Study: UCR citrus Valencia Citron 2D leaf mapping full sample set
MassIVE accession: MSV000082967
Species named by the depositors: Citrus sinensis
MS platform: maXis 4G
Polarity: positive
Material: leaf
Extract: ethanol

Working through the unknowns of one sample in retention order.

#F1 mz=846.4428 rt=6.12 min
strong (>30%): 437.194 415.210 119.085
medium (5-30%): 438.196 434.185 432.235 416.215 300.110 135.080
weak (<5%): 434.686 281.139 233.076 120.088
[2M+NH4]+ of C24H30O6; a weak lead is Dimethyldibenzylidene sorbitol, Cc1ccc(C2OC3COC(c4ccc(C)c(C)c4)OC3C(C(O)CO)O2)cc1C or something close to it. This ion alone may not settle the call. Estimated probability 0.70.
Assigned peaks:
  437.194 C26H29O6+
  432.235 C24H34NO6+
  415.210 C24H31O6+
  281.139 C15H21O5+
  135.080 C9H11O+
  119.085 C9H11+

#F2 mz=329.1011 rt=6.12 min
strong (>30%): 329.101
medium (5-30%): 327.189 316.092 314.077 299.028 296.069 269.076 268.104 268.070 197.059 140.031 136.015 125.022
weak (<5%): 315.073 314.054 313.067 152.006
C18H17O6+; most likely C18H16O6 as [M+H]+. No structure assigned.

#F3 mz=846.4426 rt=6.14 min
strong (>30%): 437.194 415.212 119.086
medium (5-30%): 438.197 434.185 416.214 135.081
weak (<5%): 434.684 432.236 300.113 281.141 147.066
[2M+NH4]+ of C24H30O6; a weak lead is Dimethyldibenzylidene sorbitol, Cc1ccc(C2OC3COC(c4ccc(C)c(C)c4)OC3C(C(O)CO)O2)cc1C or something close to it. This ion alone may not settle the call. Estimated probability 0.69.
Assigned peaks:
  437.194 C26H29O6+
  432.236 C24H34NO6+
  415.212 C24H31O6+
  135.081 C9H11O+
  119.086 C9H11+

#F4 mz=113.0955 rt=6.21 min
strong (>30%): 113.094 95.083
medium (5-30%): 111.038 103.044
C7H13O+; most likely C7H12O as [M+H]+. No structure assigned.

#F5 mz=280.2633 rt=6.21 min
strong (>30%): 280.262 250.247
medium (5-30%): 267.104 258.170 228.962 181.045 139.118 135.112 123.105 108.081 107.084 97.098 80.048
The ion is C18H34NO+. This scan alone may not settle the call.

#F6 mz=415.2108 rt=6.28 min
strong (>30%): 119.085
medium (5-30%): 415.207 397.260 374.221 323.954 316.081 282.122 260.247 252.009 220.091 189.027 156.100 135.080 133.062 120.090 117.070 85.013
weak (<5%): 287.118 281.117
Best ion formula, uncertain: C24H31O6+. Estimated probability 0.79.
Assigned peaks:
  415.207 C24H31O6+ precursor
  281.117 C18H17O3+
  135.080 C9H11O+
  119.085 C9H11+
  117.070 C9H9+

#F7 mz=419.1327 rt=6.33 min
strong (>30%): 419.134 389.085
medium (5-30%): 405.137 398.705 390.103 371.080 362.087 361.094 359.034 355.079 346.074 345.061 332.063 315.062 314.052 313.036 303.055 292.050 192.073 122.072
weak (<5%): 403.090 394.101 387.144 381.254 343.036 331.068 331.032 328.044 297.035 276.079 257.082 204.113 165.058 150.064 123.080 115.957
The ion is C21H23O9+. This scan alone may not settle the call.

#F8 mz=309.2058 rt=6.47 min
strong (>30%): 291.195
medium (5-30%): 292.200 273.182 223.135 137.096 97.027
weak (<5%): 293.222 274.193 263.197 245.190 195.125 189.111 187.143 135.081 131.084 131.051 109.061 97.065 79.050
C18H29O4+; most likely C18H28O4 as [M+H]+. No structure assigned. Estimated probability 0.75.
Assigned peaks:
  291.195 C18H27O3+ (H2O lost)
  273.182 C18H25O2+ (2 H2O lost)
  189.111 C9H17O4+
  137.096 C9H13O+
  97.027 C5H5O2+
